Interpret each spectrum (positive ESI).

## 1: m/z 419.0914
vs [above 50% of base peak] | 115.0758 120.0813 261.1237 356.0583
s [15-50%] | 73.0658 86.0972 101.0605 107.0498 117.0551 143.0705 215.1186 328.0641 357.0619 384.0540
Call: Fragments with one fitting formula: 120.0813 C8H10N+, 117.0551 C5H9O3+, 115.0758 C6H11O2+, 107.0498 C7H7O+, 101.0605 C5H9O2+, 86.0972 C5H12N+. RT = 326 s

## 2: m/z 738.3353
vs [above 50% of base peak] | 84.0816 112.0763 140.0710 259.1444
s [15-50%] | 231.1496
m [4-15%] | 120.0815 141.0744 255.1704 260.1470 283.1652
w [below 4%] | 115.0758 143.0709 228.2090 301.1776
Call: Fragments with one fitting formula: 140.0710 C7H10NO2+, 112.0763 C6H10NO+, 84.0816 C5H10N+. RT = 280 s

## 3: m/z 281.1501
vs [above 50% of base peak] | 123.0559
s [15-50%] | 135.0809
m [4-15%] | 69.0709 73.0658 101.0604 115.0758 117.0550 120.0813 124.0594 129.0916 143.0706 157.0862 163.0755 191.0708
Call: Tentative formulas, best first: C14H21N2O4+ 0.69. The first would be C14H20N2O4 as [M+H]+. Assuming C14H21N2O4+: fragment formulas: 191.0708 C11H11O3+, 163.0755 C10H11O2+, 157.0862 C8H13O3+, 135.0809 C9H11O+, 129.0916 C7H13O2+, 123.0559 C6H7N2O+, 120.0813 C8H10N+, 117.0550 C5H9O3+, 115.0758 C6H11O2+, 101.0604 C5H9O2+, 73.0658 C4H9O+, 69.0709 C5H9+. RT = 294 s

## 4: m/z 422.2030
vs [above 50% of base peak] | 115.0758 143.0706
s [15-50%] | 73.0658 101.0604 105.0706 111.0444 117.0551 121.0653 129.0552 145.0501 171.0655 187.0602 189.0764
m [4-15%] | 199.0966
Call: Tentative formulas, best first: C18H32NO10+ 0.30. Fragments with one fitting formula: 145.0501 C6H9O4+, 129.0552 C6H9O3+, 121.0653 C8H9O+, 117.0551 C5H9O3+, 115.0758 C6H11O2+, 111.0444 C6H7O2+, 105.0706 C8H9+, 101.0604 C5H9O2+. RT = 356 s

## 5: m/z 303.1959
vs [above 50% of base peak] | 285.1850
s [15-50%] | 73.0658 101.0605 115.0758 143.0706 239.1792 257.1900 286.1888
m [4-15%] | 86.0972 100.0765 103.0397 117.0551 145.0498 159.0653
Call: Fragments with one fitting formula: 117.0551 C5H9O3+, 115.0758 C6H11O2+, 103.0397 C4H7O3+, 101.0605 C5H9O2+, 100.0765 C5H10NO+, 86.0972 C5H12N+. RT = 285 s

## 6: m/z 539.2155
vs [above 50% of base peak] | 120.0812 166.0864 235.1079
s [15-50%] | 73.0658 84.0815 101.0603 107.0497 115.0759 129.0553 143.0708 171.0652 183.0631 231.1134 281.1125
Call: Fragments with one fitting formula: 129.0553 C6H9O3+, 120.0812 C8H10N+, 115.0759 C6H11O2+, 107.0497 C7H7O+, 101.0603 C5H9O2+, 84.0815 C5H10N+, 73.0658 C4H9O+. RT = 315 s

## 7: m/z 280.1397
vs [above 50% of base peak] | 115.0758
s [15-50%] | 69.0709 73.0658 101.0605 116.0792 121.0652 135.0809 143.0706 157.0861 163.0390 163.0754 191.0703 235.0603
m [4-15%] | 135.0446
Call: Tentative formulas, best first: C11H22NO7+ 0.24. Fragments with one fitting formula: 115.0758 C6H11O2+, 101.0605 C5H9O2+. RT = 322 s

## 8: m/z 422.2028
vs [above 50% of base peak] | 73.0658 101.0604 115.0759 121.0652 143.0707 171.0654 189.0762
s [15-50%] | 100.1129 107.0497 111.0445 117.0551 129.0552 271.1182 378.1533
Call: Fragments with one fitting formula: 129.0552 C6H9O3+, 121.0652 C8H9O+, 117.0551 C5H9O3+, 115.0759 C6H11O2+, 111.0445 C6H7O2+, 107.0497 C7H7O+, 101.0604 C5H9O2+, 100.1129 C6H14N+. RT = 297 s

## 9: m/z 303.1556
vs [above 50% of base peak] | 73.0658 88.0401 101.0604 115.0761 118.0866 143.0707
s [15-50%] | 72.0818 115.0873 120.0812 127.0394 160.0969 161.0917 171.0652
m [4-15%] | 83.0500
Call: Tentative formulas, best first: C13H23N2O6+ 0.10. Fragments with one fitting formula: 127.0394 C6H7O3+, 120.0812 C8H10N+, 118.0866 C5H12NO2+, 115.0873 C5H11N2O+, 115.0761 C6H11O2+, 101.0604 C5H9O2+, 88.0401 C3H6NO2+, 83.0500 C5H7O+. RT = 317 s

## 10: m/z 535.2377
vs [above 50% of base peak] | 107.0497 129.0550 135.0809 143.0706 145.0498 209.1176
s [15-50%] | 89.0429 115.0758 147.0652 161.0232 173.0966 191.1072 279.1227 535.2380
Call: Fragments with one fitting formula: 135.0809 C9H11O+, 129.0550 C6H9O3+, 115.0758 C6H11O2+, 107.0497 C7H7O+. RT = 311 s

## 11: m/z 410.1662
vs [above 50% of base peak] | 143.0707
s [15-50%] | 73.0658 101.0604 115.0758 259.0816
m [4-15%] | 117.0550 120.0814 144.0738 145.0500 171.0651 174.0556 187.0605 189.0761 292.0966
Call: Best ion formula, uncertain: C16H28NO11+. RT = 279 s.
Peak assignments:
m/z 259.0816 C11H15O7+
m/z 189.0761 C8H13O5+
m/z 187.0605 C8H11O5+
m/z 174.0556 C10H8NO2+
m/z 171.0651 C8H11O4+
m/z 145.0500 C6H9O4+
m/z 117.0550 C5H9O3+
m/z 115.0758 C6H11O2+
m/z 101.0604 C5H9O2+
m/z 73.0658 C4H9O+

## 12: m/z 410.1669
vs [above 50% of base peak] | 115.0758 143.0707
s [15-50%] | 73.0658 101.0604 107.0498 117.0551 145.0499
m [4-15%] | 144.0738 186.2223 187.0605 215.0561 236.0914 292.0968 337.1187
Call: Best ion formula, uncertain: C16H28NO11+. RT = 329 s.
Peak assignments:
m/z 215.0561 C9H11O6+
m/z 187.0605 C8H11O5+
m/z 145.0499 C6H9O4+
m/z 117.0551 C5H9O3+
m/z 115.0758 C6H11O2+
m/z 107.0498 C7H7O+
m/z 101.0604 C5H9O2+
m/z 73.0658 C4H9O+

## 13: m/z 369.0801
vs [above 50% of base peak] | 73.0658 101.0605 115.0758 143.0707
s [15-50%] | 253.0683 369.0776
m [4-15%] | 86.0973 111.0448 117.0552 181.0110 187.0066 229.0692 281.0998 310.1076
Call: Fragments with one fitting formula: 117.0552 C5H9O3+, 115.0758 C6H11O2+, 111.0448 C6H7O2+, 101.0605 C5H9O2+, 86.0973 C5H12N+. RT = 358 s

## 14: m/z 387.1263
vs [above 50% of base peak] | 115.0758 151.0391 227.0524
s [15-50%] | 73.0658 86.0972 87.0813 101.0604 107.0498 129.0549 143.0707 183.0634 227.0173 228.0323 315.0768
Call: Fragments with one fitting formula: 129.0549 C6H9O3+, 115.0758 C6H11O2+, 107.0498 C7H7O+, 101.0604 C5H9O2+, 87.0813 C5H11O+, 86.0972 C5H12N+. RT = 348 s

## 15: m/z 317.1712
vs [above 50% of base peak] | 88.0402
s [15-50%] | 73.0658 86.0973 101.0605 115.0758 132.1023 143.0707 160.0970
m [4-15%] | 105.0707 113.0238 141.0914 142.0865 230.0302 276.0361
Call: Best ion formula, uncertain: C14H25N2O6+. This spectrum alone may not be enough to confirm it. RT = 352 s.
Peak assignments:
m/z 160.0970 C7H14NO3+
m/z 142.0865 C7H12NO2+
m/z 141.0914 C8H13O2+
m/z 132.1023 C6H14NO2+
m/z 115.0758 C6H11O2+
m/z 113.0238 C5H5O3+
m/z 105.0707 C8H9+
m/z 101.0605 C5H9O2+
m/z 88.0402 C3H6NO2+
m/z 86.0973 C5H12N+
m/z 73.0658 C4H9O+

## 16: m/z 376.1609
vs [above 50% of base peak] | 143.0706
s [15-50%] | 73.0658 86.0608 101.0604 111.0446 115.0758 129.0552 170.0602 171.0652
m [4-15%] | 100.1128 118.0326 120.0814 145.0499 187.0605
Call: Tentative formulas, best first: C16H26NO9+ 0.49; C17H30NO4S2+ 0.28. Fragments with one fitting formula: 129.0552 C6H9O3+, 120.0814 C8H10N+, 115.0758 C6H11O2+, 111.0446 C6H7O2+, 101.0604 C5H9O2+, 100.1128 C6H14N+, 86.0608 C4H8NO+. RT = 318 s

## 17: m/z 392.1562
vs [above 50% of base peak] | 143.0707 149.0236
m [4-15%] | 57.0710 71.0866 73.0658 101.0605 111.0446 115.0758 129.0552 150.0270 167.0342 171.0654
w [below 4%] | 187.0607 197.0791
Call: Tentative formulas, best first: C16H26NO10+ 0.14. Fragments with one fitting formula: 129.0552 C6H9O3+, 115.0758 C6H11O2+, 111.0446 C6H7O2+, 101.0605 C5H9O2+. RT = 342 s

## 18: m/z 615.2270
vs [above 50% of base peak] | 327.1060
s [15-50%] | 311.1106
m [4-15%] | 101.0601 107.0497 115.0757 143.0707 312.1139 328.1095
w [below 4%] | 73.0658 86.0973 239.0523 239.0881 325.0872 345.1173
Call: Fragments with one fitting formula: 115.0757 C6H11O2+, 107.0497 C7H7O+, 101.0601 C5H9O2+. RT = 298 s

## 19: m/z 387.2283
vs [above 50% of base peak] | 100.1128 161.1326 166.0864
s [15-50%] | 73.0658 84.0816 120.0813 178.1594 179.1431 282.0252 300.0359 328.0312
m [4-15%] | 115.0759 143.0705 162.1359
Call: Best ion formula, uncertain: C22H31N2O4+. RT = 281 s.
Peak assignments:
m/z 179.1431 C12H19O+
m/z 178.1594 C12H20N+
m/z 166.0864 C9H12NO2+
m/z 161.1326 C12H17+
m/z 120.0813 C8H10N+
m/z 115.0759 C6H11O2+
m/z 100.1128 C6H14N+
m/z 84.0816 C5H10N+
m/z 73.0658 C4H9O+

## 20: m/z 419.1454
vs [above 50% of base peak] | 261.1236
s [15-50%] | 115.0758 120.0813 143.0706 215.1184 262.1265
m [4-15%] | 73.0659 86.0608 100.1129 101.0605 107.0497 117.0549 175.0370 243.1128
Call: Tentative formulas, best first: C21H27N2O3S2+ 0.58. The first would be C21H26N2O3S2 as [M+H]+. Assuming C21H27N2O3S2+: main product ions: 261.1236 C14H17N2O3+, 243.1128 C14H15N2O2+, 215.1184 C13H15N2O+, 175.0370 C6H11N2S2+, 120.0813 C8H10N+, 117.0549 C5H9O3+, 115.0758 C6H11O2+, 107.0497 C7H7O+, 101.0605 C5H9O2+, 100.1129 C6H14N+, 86.0608 C4H8NO+, 73.0659 C4H9O+. RT = 329 s

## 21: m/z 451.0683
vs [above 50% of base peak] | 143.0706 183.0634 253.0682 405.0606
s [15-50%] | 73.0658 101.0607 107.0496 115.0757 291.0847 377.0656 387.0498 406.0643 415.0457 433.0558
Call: Tentative formulas, best first: C19H14F3N4O4S+ 0.25. Fragments with one fitting formula: 115.0757 C6H11O2+, 107.0496 C7H7O+, 101.0607 C5H9O2+. RT = 327 s

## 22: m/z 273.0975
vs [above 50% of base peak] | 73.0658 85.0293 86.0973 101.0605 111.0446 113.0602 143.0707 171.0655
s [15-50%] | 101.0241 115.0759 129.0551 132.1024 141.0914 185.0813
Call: Precursor loses C6H10O5 to 111.0446. Fragments with one fitting formula: 141.0914 C8H13O2+, 129.0551 C6H9O3+, 115.0759 C6H11O2+, 113.0602 C6H9O2+, 111.0446 C6H7O2+, 101.0605 C5H9O2+, 101.0241 C4H5O3+, 86.0973 C5H12N+, 85.0293 C4H5O2+. RT = 356 s

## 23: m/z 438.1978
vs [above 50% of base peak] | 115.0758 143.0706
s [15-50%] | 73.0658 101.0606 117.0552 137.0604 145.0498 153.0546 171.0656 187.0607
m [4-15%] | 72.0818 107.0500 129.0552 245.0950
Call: Fragments with one fitting formula: 129.0552 C6H9O3+, 117.0552 C5H9O3+, 115.0758 C6H11O2+, 107.0500 C7H7O+, 101.0606 C5H9O2+. RT = 298 s

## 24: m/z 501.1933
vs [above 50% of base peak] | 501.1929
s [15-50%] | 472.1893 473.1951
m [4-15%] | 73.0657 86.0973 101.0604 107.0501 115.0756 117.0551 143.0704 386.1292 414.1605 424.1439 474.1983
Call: Fragments with one fitting formula: 117.0551 C5H9O3+, 115.0756 C6H11O2+, 107.0501 C7H7O+, 101.0604 C5H9O2+, 86.0973 C5H12N+, 73.0657 C4H9O+. RT = 313 s

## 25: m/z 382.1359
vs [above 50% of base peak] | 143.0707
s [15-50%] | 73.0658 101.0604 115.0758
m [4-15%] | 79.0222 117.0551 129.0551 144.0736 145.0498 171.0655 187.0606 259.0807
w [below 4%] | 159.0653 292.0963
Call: Fragments with one fitting formula: 117.0551 C5H9O3+, 115.0758 C6H11O2+, 101.0604 C5H9O2+. RT = 318 s

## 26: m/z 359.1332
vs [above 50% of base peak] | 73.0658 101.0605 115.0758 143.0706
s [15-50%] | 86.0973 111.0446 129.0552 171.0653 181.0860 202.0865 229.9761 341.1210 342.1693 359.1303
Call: Fragments with one fitting formula: 129.0552 C6H9O3+, 115.0758 C6H11O2+, 111.0446 C6H7O2+, 101.0605 C5H9O2+, 86.0973 C5H12N+. RT = 303 s

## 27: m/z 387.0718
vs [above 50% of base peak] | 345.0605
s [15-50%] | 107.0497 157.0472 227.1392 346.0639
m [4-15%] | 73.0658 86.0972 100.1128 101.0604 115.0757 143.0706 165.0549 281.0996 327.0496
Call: Fragments with one fitting formula: 115.0757 C6H11O2+, 107.0497 C7H7O+, 101.0604 C5H9O2+, 100.1128 C6H14N+, 86.0972 C5H12N+. RT = 315 s

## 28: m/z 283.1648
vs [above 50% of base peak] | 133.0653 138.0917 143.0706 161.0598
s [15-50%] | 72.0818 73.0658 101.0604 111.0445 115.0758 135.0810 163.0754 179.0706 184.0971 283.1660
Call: Tentative formulas, best first: C14H23N2O4+ 0.22. Fragments with one fitting formula: 138.0917 C8H12NO+, 135.0810 C9H11O+, 115.0758 C6H11O2+, 111.0445 C6H7O2+, 101.0604 C5H9O2+. RT = 334 s

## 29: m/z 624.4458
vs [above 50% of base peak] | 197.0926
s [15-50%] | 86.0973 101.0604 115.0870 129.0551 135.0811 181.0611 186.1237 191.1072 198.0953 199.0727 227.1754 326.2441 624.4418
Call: Fragments with one fitting formula: 135.0811 C9H11O+, 129.0551 C6H9O3+, 115.0870 C5H11N2O+, 101.0604 C5H9O2+, 86.0973 C5H12N+. RT = 358 s

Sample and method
Sample origin: Fusarium fujikuroi
MS platform: Q Exactive
Treatment: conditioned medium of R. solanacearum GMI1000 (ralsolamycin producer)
Medium: high-nitrogen ICI medium (60 mM NH4NO3)
Material: culture extract
Title: Fusarium
MassIVE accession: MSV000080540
